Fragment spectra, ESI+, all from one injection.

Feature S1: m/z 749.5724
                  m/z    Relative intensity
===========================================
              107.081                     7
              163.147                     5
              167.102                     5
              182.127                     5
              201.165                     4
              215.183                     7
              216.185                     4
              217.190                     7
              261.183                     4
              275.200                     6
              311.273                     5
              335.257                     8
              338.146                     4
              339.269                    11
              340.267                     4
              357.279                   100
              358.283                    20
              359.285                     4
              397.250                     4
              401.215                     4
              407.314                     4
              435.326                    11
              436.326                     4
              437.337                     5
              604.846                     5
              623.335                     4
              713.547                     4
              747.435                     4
Best ion formula, uncertain: C48H77O6+. Estimated probability 0.79. It comes off at 10.0 min.
Fragment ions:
m/z 163.147 C12H19+
m/z 201.165 C15H21+
m/z 261.183 C17H25O2+
m/z 275.200 C18H27O2+
m/z 311.273 C23H35+
m/z 335.257 C21H35O3+
m/z 339.269 C24H35O+
m/z 357.279 C24H37O2+
m/z 407.314 C25H43O4+
m/z 435.326 C30H43O2+
m/z 437.337 C30H45O2+

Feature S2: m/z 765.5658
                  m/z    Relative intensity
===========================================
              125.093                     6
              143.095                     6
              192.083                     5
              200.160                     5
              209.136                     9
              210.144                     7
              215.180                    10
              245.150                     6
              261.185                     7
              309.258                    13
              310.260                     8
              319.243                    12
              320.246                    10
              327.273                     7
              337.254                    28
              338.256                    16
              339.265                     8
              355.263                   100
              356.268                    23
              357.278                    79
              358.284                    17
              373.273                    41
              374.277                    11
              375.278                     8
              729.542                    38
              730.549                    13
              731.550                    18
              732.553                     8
Best ion formula, uncertain: C48H77O7+. Estimated probability 0.51. It comes off at 10.1 min.
Structure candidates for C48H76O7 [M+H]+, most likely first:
CC(CCC(=O)OC1CCC2(C)C(CCC3C2CC(O)C2(C)C(C(C)CCC(=O)O)CCC32)C1)C1CCC2C3CCC4CC(O)CCC4(C)C3CC(=O)C12C: 14%
none of these: 86%
Fragment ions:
m/z 215.180 C16H23+
m/z 261.185 C17H25O2+
m/z 309.258 C23H33+
m/z 319.243 C24H31+
m/z 337.254 C24H33O+
m/z 339.265 C24H35O+
m/z 355.263 C24H35O2+
m/z 357.278 C24H37O2+
m/z 373.273 C24H37O3+
m/z 729.542 C48H73O5+

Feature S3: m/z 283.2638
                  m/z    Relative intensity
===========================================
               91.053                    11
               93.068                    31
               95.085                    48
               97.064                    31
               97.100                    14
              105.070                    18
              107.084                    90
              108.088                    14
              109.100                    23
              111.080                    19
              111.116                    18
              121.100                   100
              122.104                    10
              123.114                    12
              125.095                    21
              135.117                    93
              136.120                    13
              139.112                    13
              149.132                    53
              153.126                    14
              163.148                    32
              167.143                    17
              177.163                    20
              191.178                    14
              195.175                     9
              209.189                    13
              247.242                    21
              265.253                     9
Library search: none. Tentative formulas, best first: C18H35O2+ (79% of fragment height). If right, neutral C18H34O2, [M+H]+. Assuming C18H35O2+: peaks explained: 265.253 C18H33O+, 247.242 C18H31+, 209.189 C14H25O+, 195.175 C13H23O+, 167.143 C11H19O+, 153.126 C10H17O+, 149.132 C11H17+, 139.112 C9H15O+, 135.117 C10H15+, 125.095 C8H13O+, 121.100 C9H13+, 111.116 C8H15+, 111.080 C7H11O+, 109.100 C8H13+, 107.084 C8H11+, 105.070 C8H9+, 97.100 C7H13+, 97.064 C6H9O+, 95.085 C7H11+, 91.053 C7H7+. Losses from the precursor: 2 H2O to 247.242. It comes off at 10.2 min.

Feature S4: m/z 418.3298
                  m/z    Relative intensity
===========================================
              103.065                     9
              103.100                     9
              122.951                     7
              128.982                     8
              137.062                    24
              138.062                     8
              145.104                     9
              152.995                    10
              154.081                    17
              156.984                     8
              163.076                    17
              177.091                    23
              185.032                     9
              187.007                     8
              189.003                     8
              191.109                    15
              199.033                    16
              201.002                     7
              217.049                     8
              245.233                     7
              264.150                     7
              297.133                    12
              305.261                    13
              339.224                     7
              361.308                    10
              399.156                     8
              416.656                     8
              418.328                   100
Ion formula C26H44NO3+; adduct and structure open. This scan alone may not settle the call. It comes off at 10.3 min.

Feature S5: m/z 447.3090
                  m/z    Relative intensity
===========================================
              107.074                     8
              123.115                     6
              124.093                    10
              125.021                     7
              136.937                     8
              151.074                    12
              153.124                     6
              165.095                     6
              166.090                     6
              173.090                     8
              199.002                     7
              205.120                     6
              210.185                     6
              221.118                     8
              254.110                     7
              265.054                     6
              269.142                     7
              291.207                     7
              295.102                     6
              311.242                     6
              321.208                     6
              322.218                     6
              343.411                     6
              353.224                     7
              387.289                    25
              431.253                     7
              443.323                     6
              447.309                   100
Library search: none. No formula scored well. Losses from the precursor: C2H4O2 to 387.289. It comes off at 10.3 min.

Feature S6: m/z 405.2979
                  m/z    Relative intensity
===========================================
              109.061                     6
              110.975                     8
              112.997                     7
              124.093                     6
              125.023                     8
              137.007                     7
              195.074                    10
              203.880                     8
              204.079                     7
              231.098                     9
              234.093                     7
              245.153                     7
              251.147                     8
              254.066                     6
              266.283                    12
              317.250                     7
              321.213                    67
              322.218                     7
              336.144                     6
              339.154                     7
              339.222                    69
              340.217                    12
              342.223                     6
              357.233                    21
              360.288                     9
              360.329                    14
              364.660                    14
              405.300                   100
Best ion formula, uncertain: C25H41O4+. This scan alone may not settle the call. Some main peaks are unassigned, so the spectrum may be mixed. It comes off at 10.3 min.

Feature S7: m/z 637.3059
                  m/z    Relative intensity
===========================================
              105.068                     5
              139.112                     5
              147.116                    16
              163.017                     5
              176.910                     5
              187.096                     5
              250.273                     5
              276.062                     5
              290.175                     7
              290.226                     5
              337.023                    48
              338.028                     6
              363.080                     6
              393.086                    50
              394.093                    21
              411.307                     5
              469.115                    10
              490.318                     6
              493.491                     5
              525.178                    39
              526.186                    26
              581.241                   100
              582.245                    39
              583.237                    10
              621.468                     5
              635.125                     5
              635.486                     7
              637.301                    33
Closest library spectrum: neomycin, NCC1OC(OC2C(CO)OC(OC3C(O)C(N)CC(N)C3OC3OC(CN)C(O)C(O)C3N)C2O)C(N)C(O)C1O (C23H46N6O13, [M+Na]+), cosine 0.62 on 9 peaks; too weak to name it. No formula scored well. Losses from the precursor: C4H8 to 581.241. It comes off at 10.5 min.

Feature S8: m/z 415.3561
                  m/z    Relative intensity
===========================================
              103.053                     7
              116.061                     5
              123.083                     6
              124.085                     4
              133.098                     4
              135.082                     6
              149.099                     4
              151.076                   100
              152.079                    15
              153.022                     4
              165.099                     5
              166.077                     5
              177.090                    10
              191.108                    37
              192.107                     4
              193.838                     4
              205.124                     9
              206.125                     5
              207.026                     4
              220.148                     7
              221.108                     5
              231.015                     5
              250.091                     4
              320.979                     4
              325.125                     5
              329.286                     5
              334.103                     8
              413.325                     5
Best ion formula, uncertain: C28H47O2+. Estimated probability 0.54. It comes off at 10.6 min.
Structure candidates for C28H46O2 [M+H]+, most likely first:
CC(C)=CCCC(C)CCCC(C)CCCC1(C)CCc2cc(O)c(C)c(C)c2O1: 8%
CC(=CCCC1(C)CCc2cc(O)c(C)c(C)c2O1)CCCC(C)CCCC(C)C: 5%
CC(=CCCC(C)CCCC1(C)CCc2cc(O)c(C)c(C)c2O1)CCCC(C)C: 4%
CC(C)=CCCC(C)CCCC(C)CCCC1(C)CCc2c(C)c(O)cc(C)c2O1: 4%
CC(=CCCC(C)CCCC1(C)CCc2c(C)c(O)cc(C)c2O1)CCCC(C)C: 3%
none of these: 76%
Fragment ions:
m/z 103.053 C8H7+
m/z 135.082 C9H11O+
m/z 151.076 C9H11O2+
m/z 177.090 C11H13O2+
m/z 329.286 C23H37O+

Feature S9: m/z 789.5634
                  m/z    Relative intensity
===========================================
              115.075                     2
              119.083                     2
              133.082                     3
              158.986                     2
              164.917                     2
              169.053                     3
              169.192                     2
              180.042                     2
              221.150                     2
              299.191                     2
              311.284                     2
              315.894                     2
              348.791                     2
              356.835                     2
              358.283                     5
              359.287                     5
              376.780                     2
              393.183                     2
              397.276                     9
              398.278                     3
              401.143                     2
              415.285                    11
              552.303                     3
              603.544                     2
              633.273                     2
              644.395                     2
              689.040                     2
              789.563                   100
Ion formula C48H78NaO7+; adduct and structure open. This ion alone may not settle the call. It comes off at 10.8 min.

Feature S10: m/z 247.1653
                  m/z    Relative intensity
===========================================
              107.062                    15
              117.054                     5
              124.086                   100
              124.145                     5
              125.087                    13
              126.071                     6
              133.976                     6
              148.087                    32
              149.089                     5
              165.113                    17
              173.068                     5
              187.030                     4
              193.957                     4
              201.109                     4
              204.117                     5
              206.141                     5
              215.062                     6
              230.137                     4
The ion at 124.086 would be the monomer if this is a proton-bound dimer. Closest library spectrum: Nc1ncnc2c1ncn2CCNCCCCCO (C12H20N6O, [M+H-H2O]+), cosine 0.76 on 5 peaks; too weak to name it. No formula scored well. It comes off at 11.3 min.

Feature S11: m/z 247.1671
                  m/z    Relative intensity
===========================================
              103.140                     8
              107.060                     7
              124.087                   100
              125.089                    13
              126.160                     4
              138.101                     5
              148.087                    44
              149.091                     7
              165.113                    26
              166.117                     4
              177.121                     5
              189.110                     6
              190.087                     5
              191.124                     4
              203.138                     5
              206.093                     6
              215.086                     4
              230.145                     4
The ion at 124.087 would be the monomer if this is a proton-bound dimer. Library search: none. Tentative formulas, best first: C16H23O2+ (29% of fragment height). It comes off at 11.8 min.

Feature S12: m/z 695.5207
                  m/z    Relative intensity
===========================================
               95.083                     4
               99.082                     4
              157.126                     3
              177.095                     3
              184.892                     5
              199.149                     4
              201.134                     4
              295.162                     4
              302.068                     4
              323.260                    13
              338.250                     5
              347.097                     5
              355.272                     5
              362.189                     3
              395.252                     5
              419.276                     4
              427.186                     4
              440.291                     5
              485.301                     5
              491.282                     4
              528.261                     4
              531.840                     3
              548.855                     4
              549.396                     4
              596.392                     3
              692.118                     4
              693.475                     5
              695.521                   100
Ion formula C42H72NaO6+; adduct and structure open. This ion alone may not settle the call. It comes off at 12.1 min.

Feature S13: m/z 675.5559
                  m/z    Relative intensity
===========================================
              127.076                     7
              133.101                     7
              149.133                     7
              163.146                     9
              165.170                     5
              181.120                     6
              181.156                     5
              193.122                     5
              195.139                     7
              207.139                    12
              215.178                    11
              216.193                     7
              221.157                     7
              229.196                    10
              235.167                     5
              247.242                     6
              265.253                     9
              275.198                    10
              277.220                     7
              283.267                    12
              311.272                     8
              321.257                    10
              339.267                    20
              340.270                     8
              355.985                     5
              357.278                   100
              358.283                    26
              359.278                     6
Best ion formula, uncertain: C42H75O6+. Estimated probability 0.56. It comes off at 12.3 min.
Fragment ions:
m/z 127.076 C7H11O2+
m/z 133.101 C10H13+
m/z 149.133 C11H17+
m/z 163.146 C12H19+
m/z 193.122 C12H17O2+
m/z 195.139 C12H19O2+
m/z 207.139 C13H19O2+
m/z 215.178 C16H23+
m/z 229.196 C17H25+
m/z 235.167 C15H23O2+
m/z 247.242 C18H31+
m/z 265.253 C18H33O+
m/z 275.198 C18H27O2+
m/z 311.272 C23H35+
m/z 321.257 C24H33+
m/z 339.267 C24H35O+
m/z 357.278 C24H37O2+
m/z 359.278 C20H39O5+

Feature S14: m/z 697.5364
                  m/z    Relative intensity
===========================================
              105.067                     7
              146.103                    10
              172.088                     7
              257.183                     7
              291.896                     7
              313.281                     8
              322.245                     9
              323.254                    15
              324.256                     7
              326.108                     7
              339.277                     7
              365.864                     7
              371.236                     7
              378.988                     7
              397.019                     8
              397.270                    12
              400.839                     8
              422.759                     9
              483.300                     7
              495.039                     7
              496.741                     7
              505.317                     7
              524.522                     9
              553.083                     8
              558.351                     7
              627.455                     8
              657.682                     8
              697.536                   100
Best ion formula, uncertain: C42H74NaO6+. This ion alone may not settle the call. It comes off at 12.3 min.

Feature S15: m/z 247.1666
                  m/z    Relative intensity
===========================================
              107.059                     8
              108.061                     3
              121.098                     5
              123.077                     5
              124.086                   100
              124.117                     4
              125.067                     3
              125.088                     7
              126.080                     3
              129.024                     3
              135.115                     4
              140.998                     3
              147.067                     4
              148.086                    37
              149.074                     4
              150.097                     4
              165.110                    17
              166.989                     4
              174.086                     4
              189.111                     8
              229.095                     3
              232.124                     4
Best ion formula, uncertain: C16H23O2+. This scan alone may not settle the call. Some main peaks are unassigned, so the spectrum may be mixed. It comes off at 12.4 min.

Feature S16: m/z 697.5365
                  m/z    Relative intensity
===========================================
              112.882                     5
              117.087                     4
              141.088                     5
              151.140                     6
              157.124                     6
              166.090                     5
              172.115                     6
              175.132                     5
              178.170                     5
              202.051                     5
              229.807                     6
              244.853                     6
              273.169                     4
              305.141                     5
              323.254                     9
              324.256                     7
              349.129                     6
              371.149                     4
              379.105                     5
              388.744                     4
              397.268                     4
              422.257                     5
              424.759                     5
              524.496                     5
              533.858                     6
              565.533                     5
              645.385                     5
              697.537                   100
Best ion formula, uncertain: C42H74NaO6+. This ion alone may not settle the call. It comes off at 12.4 min.

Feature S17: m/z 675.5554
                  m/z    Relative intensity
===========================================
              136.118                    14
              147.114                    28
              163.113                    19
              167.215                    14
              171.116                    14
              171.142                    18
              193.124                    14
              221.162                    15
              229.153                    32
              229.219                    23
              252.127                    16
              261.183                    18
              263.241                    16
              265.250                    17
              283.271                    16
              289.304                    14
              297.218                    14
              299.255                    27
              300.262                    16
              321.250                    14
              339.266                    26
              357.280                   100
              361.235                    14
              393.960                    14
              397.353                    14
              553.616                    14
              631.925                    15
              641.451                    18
Best ion formula, uncertain: C42H75O6+. This scan alone may not settle the call. Some main peaks are unassigned, so the spectrum may be mixed. It comes off at 12.4 min.

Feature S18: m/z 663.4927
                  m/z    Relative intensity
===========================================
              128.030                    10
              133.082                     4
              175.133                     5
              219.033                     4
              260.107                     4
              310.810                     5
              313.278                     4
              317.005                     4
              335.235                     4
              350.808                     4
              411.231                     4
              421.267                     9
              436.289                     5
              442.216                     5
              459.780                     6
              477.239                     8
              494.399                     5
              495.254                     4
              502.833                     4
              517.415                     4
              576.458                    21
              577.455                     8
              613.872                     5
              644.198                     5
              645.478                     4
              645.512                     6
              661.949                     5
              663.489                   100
[M+Na]+ of C36H68N2O7; a weak lead is CCCCCCCCCCCC(=O)OC(CCCCCCCCCC)CCCCCCCC(=O)NCC(=O)NC(CO)C(=O)O or something close to it. Class: Carboxylic acids and derivatives. This ion alone may not settle the call. Estimated probability 0.52. It comes off at 12.6 min.
Fragment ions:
m/z 128.030 C3H7NNaO3+
m/z 175.133 C9H19O3+
m/z 411.231 C20H36NaO7+
m/z 421.267 C21H38N2NaO5+
m/z 494.399 C33H52NO2+
m/z 645.478 C36H66N2NaO6+
m/z 663.489 C36H68N2NaO7+ precursor

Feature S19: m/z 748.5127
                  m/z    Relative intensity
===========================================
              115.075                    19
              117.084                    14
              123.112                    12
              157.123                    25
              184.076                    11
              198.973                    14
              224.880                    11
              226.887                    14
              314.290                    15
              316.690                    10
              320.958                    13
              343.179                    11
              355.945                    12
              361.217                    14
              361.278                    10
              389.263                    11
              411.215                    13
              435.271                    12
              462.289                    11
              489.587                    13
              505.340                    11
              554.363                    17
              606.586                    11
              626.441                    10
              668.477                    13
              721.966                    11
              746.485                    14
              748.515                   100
Tentatively the lipid PS 33:1 (C39H74NO10P, [M+H]+). It comes off at 12.6 min.

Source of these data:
Species: Homo sapiens
Mass spectrometer: maXis
Preparation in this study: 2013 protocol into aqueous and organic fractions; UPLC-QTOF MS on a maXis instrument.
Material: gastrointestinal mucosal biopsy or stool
Method: organic extract, maXis
Data set: Human dataset
